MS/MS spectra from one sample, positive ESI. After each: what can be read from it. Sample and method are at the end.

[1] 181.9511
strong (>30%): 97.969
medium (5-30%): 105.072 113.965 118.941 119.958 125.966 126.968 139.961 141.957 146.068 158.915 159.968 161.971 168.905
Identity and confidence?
Likely inorganic or metal-containing ion. This scan alone may not settle the call. tR 52 s.

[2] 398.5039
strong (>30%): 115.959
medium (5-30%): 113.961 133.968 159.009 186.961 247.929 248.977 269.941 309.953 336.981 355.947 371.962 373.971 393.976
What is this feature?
Likely inorganic or metal-containing ion. This scan alone may not settle the call. tR 59 s.

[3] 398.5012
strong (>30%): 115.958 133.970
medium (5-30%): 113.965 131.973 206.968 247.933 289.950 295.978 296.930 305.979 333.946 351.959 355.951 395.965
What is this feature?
Likely inorganic or metal-containing ion. This scan alone may not settle the call. tR 94 s.

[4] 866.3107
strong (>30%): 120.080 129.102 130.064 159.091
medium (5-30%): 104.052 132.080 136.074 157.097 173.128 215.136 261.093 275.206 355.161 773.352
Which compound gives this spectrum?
Fragments with one fitting formula: 120.080 C8H10N+. Commonly read as 120.080 (phenylalanine immonium), though other structures fit. tR 96 s.

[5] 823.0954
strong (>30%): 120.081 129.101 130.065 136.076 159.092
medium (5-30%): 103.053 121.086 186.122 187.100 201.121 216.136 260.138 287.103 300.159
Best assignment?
Fragments with one fitting formula: 136.076 C8H10NO+, 130.065 C9H8N+, 120.081 C8H10N+. Commonly read as 136.076 (tyrosine immonium), 130.065 (indole methylene), 120.081 (phenylalanine immonium), though other structures fit. tR 101 s.

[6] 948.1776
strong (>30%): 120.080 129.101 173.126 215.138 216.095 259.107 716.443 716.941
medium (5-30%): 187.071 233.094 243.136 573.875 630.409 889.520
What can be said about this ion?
Fragments with one fitting formula: 120.080 C8H10N+. Commonly read as 120.080 (phenylalanine immonium), though other structures fit. tR 102 s.

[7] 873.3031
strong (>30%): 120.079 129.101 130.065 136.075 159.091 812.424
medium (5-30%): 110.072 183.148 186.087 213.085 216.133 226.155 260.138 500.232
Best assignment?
Fragments with one fitting formula: 130.065 C9H8N+. Commonly read as 130.065 (indole methylene), though other structures fit. tR 102 s.

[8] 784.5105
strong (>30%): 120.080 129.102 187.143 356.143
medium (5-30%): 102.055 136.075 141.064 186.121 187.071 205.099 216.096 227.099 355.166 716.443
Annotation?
Fragments with one fitting formula: 120.080 C8H10N+, 102.055 C4H8NO2+. Commonly read as 120.080 (phenylalanine immonium), though other structures fit. tR 103 s.

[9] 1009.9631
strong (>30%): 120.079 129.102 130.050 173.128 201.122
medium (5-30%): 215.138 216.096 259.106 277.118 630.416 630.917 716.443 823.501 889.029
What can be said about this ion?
Fragments with one fitting formula: 130.050 C5H8NO3+. tR 105 s.

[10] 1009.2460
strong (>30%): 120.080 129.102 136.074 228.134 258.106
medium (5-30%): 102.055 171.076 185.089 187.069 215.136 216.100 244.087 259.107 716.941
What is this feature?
Fragments with one fitting formula: 120.080 C8H10N+, 102.055 C4H8NO2+. Commonly read as 120.080 (phenylalanine immonium), though other structures fit. tR 107 s.

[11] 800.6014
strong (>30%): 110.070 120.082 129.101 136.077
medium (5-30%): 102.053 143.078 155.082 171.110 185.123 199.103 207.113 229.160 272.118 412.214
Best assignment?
Fragments with one fitting formula: 120.082 C8H10N+. Commonly read as 120.082 (phenylalanine immonium), though other structures fit. tR 109 s.

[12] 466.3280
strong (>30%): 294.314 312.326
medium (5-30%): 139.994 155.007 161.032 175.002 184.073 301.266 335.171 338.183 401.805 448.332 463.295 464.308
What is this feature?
Ion formula probably C23H49NO6P+. tR 147 s.
Peak assignments: 184.073 C5H15NO4P+ | 294.314 C20H40N+ | 312.326 C20H42NO+

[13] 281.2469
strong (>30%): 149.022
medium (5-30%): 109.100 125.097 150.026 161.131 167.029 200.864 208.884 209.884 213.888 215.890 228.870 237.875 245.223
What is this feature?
Fragments with one fitting formula: 125.097 C8H13O+. tR 154 s.

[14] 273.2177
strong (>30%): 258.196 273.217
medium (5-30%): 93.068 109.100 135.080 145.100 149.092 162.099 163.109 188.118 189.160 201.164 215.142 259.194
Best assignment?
Unassigned. tR 164 s.

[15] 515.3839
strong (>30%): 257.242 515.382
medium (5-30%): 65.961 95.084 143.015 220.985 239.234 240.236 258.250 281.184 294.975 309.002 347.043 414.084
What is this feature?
Not annotated. tR 168 s.

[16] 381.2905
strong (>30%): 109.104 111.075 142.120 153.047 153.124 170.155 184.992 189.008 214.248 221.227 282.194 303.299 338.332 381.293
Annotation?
Fragments with one fitting formula: 170.155 C10H20NO+. tR 170 s.

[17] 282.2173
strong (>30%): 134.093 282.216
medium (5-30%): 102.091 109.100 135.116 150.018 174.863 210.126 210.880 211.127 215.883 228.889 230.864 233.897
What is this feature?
Fragments with one fitting formula: 135.116 C10H15+. tR 171 s.

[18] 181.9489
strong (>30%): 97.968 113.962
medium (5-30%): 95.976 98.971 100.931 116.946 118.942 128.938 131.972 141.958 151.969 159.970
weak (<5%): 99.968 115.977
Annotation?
Likely inorganic or metal-containing ion. tR 284 s.

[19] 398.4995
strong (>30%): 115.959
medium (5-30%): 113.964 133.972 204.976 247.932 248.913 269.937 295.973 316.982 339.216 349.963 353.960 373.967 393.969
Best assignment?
Likely inorganic or metal-containing ion. This scan alone may not settle the call. tR 311 s.

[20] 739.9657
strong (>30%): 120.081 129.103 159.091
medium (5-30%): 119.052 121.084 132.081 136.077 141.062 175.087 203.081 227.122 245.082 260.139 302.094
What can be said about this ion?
Fragments with one fitting formula: 132.081 C9H10N+, 129.103 C6H13N2O+, 120.081 C8H10N+. Commonly read as 120.081 (phenylalanine immonium), though other structures fit. tR 337 s.

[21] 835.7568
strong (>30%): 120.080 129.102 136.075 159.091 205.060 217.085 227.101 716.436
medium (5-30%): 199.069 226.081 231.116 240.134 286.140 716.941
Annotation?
No confident match or formula. tR 340 s.

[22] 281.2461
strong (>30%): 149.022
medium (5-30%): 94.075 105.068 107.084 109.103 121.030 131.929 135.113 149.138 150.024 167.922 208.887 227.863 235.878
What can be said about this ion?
Unassigned. tR 392 s.

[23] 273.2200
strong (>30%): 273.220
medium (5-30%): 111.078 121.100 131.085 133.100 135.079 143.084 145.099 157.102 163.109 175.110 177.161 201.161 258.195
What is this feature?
Ion formula probably C19H29O+. tR 403 s.

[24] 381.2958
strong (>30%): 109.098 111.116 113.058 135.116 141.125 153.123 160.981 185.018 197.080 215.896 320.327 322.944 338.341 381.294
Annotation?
Fragments with one fitting formula: 135.116 C10H15+, 111.116 C8H15+. tR 410 s.

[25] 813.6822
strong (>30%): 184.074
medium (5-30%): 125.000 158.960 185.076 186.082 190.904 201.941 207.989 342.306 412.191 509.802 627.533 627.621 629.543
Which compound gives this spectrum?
Likely the lipid SM 42:2;O2 (C47H93N2O6P, [M+H]+). tR 444 s.
Peak assignments: 125.000 C2H6O4P+

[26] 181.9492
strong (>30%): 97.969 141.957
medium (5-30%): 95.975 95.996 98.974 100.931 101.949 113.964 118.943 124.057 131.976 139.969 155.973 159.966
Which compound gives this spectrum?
Likely inorganic or metal-containing ion. tR 500 s.

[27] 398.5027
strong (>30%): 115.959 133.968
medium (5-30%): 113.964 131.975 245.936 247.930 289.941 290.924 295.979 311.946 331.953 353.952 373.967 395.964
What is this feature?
Likely inorganic or metal-containing ion. tR 533 s.

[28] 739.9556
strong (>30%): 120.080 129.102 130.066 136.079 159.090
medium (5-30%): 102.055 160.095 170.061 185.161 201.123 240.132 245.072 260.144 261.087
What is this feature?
Fragments with one fitting formula: 102.055 C4H8NO2+. tR 576 s.

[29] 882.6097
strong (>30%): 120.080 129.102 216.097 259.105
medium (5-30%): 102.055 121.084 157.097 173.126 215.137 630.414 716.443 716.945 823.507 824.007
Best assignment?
Fragments with one fitting formula: 102.055 C4H8NO2+. tR 582 s.

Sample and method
MS platform: maXis
This injection: run type: blank; method: aqueous extract, maXis
Study: Human dataset
Keywords: Human, Gastrointestinal tract
